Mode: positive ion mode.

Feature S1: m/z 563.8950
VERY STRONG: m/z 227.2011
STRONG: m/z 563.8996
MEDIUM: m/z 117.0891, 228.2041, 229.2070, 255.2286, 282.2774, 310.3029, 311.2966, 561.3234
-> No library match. Formula: undetermined. Elutes at 523 s.

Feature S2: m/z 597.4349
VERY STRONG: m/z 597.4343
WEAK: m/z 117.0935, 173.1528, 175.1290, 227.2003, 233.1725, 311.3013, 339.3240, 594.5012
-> Ion formula probably C32H62NaO8+. Another ion of the same compound would help confirm this. Elutes at 524 s.

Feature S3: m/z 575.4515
VERY STRONG: m/z 199.1700 [C12H23O2+], 227.2009 [C14H27O2+]
STRONG: m/z 228.2051
MEDIUM: m/z 87.0456, 171.1386 [C10H19O2+], 200.1726, 255.2323 [C16H31O2+], 311.2924 [C20H39O2+], 339.3214, 557.4660
-> Ion formula probably C32H63O8+. A better scan would help confirm this. Elutes at 525 s.

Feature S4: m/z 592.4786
VERY STRONG: m/z 199.1686 [C12H23O2+], 227.2009 [C14H27O2+]
STRONG: m/z 255.2323 [C16H31O2+], 592.4799 [C32H66NO8+ precursor]
MEDIUM: m/z 117.0915 [C6H13O2+], 171.1388, 228.2014, 310.3079 [C20H40NO+], 311.2934 [C20H39O2+], 339.3308
-> Ion formula probably C32H66NO8+. Another ion of the same compound would help confirm this. Elutes at 525 s.

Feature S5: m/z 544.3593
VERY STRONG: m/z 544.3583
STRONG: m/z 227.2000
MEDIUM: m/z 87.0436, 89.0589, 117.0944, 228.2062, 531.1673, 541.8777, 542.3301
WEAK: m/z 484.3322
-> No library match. Formula: undetermined. Low-mass fragments fit 89.0589 C4H9O2+, 87.0436 C4H7O2+. Commonly read as 89.0589 (polyethylene glycol unit), though other structures fit. Elutes at 525 s.

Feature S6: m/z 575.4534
VERY STRONG: m/z 199.1691 [C12H23O2+], 227.2011 [C14H27O2+]
STRONG: m/z 171.1370 [C10H19O2+], 255.2319 [C16H31O2+]
MEDIUM: m/z 200.1735, 228.2029, 256.2375, 311.2898, 557.4540, 559.4601
-> Ion formula probably C32H63O8+. A better scan would help confirm this. Elutes at 525 s.

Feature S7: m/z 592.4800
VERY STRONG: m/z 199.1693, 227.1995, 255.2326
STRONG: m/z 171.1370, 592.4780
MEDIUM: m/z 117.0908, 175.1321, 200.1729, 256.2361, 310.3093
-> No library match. Ranked ion formulas (unconfirmed): C32H66NO8+ (score 0.50, explains 67%). If C32H66NO8+: peaks explained: 310.3093 C20H40NO+, 255.2326 C16H31O2+, 227.1995 C14H27O2+, 199.1693 C12H23O2+, 175.1321 C9H19O3+, 171.1370 C10H19O2+, 117.0908 C6H13O2+. Elutes at 526 s.

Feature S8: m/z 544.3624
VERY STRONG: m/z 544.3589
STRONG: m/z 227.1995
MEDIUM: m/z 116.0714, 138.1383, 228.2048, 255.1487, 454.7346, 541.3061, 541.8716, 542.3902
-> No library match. Formula: undetermined. Low-mass fragments fit 116.0714 C5H10NO2+. Elutes at 526 s.

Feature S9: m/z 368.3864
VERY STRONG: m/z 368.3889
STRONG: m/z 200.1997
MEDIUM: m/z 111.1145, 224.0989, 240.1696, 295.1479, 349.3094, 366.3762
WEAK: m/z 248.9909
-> Ion formula probably C24H50NO+. A better scan would help confirm this. Elutes at 532 s.

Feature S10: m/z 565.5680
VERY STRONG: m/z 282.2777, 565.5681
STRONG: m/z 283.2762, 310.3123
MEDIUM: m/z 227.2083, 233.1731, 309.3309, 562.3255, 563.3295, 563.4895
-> Ion formula probably C36H73N2O2+. Elutes at 533 s.

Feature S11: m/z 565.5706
VERY STRONG: m/z 282.2788 [C18H36NO+], 565.5659 [C36H73N2O2+ precursor]
STRONG: m/z 310.3112 [C20H40NO+]
MEDIUM: m/z 283.2775, 309.3225, 311.3190, 312.3163, 327.3396, 562.3384, 563.3842
-> [M+H]+ of C36H72N2O2; a weak lead is N-[2-(hexadecanoylamino)ethyl]octadecanamide, CCCCCCCCCCCCCCCCCC(=O)NCCNC(=O)CCCCCCCCCCCCCCC or something close to it. A better scan would help confirm this. Elutes at 535 s.
Ranked candidates for C36H72N2O2 [M+H]+: N-[2-(hexadecanoylamino)ethyl]octadecanamide, CCCCCCCCCCCCCCCCCC(=O)NCCNC(=O)CCCCCCCCCCCCCCC 0.61; other 0.39

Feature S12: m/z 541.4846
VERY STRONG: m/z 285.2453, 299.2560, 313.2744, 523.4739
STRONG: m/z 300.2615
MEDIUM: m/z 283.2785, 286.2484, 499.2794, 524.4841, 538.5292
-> C33H65O5+; most likely C33H64O5 as [M+H]+. No structure assigned. Elutes at 537 s.

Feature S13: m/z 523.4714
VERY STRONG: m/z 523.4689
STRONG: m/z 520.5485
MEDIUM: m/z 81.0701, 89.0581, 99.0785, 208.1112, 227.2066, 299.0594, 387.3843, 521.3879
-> Ion formula probably C33H63O4+. Another ion of the same compound would help confirm this. Elutes at 537 s.

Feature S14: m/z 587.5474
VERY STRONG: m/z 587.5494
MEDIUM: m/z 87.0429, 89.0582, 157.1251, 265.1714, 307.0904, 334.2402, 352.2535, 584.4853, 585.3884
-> The ion is C36H72N2NaO2+. Another ion of the same compound would help confirm this. Elutes at 539 s.

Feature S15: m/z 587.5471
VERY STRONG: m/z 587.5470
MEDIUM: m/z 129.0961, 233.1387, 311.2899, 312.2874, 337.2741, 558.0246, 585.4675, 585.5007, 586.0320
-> Ion formula probably C36H72N2NaO2+. Another ion of the same compound would help confirm this. Elutes at 540 s.

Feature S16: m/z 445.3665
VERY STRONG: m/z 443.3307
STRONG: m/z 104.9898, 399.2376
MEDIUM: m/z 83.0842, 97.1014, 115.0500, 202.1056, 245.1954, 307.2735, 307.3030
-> The ion is C29H49O3+. A better scan would help confirm this. Some main peaks are unassigned, so the spectrum may be mixed. Elutes at 541 s.

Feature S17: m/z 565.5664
VERY STRONG: m/z 282.2797 [C18H36NO+], 310.3103 [C20H40NO+], 565.5668 [C36H73N2O2+ precursor]
MEDIUM: m/z 281.2968, 283.2826, 299.3064 [C18H39N2O+], 300.3103, 309.3251 [C20H41N2+], 311.3143, 327.3401
-> [M+H]+ of C36H72N2O2; probably N-[2-(hexadecanoylamino)ethyl]octadecanamide, CCCCCCCCCCCCCCCCCC(=O)NCCNC(=O)CCCCCCCCCCCCCCC or a near isomer. Likely class: Fatty Acyls. A better scan would help confirm this. Elutes at 541 s.
Ranked candidates for C36H72N2O2 [M+H]+: N-[2-(hexadecanoylamino)ethyl]octadecanamide, CCCCCCCCCCCCCCCCCC(=O)NCCNC(=O)CCCCCCCCCCCCCCC 0.74; other 0.26

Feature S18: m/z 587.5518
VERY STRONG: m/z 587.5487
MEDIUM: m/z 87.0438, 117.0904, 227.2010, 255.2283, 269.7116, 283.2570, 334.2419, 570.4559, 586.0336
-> Ion formula probably C36H72N2NaO2+. Another ion of the same compound would help confirm this. Elutes at 541 s.

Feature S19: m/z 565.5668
VERY STRONG: m/z 282.2794 [C18H36NO+], 310.3107 [C20H40NO+], 565.5670 [C36H73N2O2+ precursor]
MEDIUM: m/z 281.2974, 283.2833, 299.3059 [C18H39N2O+], 309.3259 [C20H41N2+], 311.3133, 327.3339
WEAK: m/z 328.3411
-> [M+H]+ of C36H72N2O2; probably N-[2-(hexadecanoylamino)ethyl]octadecanamide, CCCCCCCCCCCCCCCCCC(=O)NCCNC(=O)CCCCCCCCCCCCCCC or a near isomer. Likely class: Fatty Acyls. Elutes at 542 s.
Ranked candidates for C36H72N2O2 [M+H]+: N-[2-(hexadecanoylamino)ethyl]octadecanamide, CCCCCCCCCCCCCCCCCC(=O)NCCNC(=O)CCCCCCCCCCCCCCC 0.73; other 0.27

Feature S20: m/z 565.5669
VERY STRONG: m/z 282.2797 [C18H36NO+], 310.3094 [C20H40NO+], 565.5663 [C36H73N2O2+ precursor]
MEDIUM: m/z 281.2940 [C18H37N2+], 283.2813, 299.3042 [C18H39N2O+], 300.3095, 309.3244 [C20H41N2+], 311.3121, 327.3377 [C20H43N2O+]
-> [M+H]+ of C36H72N2O2; probably N-[2-(hexadecanoylamino)ethyl]octadecanamide, CCCCCCCCCCCCCCCCCC(=O)NCCNC(=O)CCCCCCCCCCCCCCC or a near isomer. Likely class: Fatty Acyls. Elutes at 543 s.
Ranked candidates for C36H72N2O2 [M+H]+: N-[2-(hexadecanoylamino)ethyl]octadecanamide, CCCCCCCCCCCCCCCCCC(=O)NCCNC(=O)CCCCCCCCCCCCCCC 0.73; other 0.27

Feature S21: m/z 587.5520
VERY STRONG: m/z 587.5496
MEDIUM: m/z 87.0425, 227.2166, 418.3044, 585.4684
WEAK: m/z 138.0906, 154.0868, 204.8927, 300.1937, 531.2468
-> Ion formula probably C36H72N2NaO2+. Another ion of the same compound would help confirm this. Elutes at 543 s.

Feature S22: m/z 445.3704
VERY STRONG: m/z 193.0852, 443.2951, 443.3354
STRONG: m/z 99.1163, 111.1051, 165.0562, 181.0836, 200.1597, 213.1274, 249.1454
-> Ion formula probably C29H49O3+. A better scan would help confirm this. Elutes at 544 s.

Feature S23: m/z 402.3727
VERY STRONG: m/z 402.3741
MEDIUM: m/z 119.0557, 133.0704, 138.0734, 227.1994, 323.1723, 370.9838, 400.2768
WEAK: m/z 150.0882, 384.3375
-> Ion formula probably C27H48NO+. A better scan would help confirm this. Elutes at 545 s.

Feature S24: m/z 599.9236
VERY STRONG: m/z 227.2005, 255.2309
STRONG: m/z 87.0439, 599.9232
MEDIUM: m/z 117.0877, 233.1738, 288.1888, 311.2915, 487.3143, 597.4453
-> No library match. Formula: undetermined. Low-mass fragments fit 87.0439 C4H7O2+. Elutes at 546 s.

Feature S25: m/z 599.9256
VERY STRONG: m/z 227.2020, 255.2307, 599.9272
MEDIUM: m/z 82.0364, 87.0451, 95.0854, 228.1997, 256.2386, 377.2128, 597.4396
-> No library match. Formula: undetermined. Low-mass fragments fit 95.0854 C7H11+. Elutes at 547 s.

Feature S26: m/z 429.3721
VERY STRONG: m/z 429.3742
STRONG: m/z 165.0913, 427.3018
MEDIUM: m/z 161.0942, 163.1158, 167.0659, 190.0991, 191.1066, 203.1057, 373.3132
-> Ion formula probably C29H49O2+. Elutes at 547 s.

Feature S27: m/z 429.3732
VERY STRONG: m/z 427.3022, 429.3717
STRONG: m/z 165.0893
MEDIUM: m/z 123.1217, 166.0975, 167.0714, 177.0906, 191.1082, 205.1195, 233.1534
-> Ion formula probably C29H49O2+. Some main peaks are unassigned, so the spectrum may be mixed. Elutes at 548 s.

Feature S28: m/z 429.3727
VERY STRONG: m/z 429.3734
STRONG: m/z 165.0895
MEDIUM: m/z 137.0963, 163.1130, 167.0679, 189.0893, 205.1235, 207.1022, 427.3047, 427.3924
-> Ion formula probably C29H49O2+. Elutes at 549 s.

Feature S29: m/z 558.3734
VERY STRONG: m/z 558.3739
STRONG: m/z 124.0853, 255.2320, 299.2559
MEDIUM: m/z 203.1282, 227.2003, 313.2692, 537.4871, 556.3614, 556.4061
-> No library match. Formula: undetermined. Elutes at 550 s.

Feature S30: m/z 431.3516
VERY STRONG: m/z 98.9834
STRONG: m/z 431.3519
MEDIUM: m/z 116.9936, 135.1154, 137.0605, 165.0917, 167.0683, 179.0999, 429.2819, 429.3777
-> Ion formula probably C28H47O3+. A better scan would help confirm this. Some main peaks are unassigned, so the spectrum may be mixed. Elutes at 550 s.

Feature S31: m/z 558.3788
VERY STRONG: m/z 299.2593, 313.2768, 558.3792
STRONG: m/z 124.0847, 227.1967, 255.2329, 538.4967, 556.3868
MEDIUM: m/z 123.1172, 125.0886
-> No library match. Formula: undetermined. Low-mass fragments fit 123.1172 C9H15+. Elutes at 551 s.

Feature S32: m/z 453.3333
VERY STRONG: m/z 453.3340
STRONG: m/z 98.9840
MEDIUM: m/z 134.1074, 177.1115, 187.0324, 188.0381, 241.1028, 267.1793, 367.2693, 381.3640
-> Ion formula probably C30H45O3+. A better scan would help confirm this. Elutes at 551 s.

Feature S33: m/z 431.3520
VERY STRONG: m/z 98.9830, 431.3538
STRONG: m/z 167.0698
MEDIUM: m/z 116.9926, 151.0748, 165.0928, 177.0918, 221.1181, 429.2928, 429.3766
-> Ion formula probably C28H47O3+. A better scan would help confirm this. Elutes at 553 s.

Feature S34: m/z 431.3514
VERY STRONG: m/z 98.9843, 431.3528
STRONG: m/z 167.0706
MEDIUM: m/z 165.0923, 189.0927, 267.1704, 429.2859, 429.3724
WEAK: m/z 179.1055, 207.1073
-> Ion formula probably C28H47O3+. A better scan would help confirm this. Elutes at 553 s.

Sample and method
Sample origin: Homo sapiens
Acquired on: maXis impact HD
Extract: 90% ethanol-water
Method: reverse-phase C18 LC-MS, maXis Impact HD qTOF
Material: stool (fecal swab)
Title: American Gut Phase 1 - Metabolomics
Keywords: human, stool, fecal, metabolome
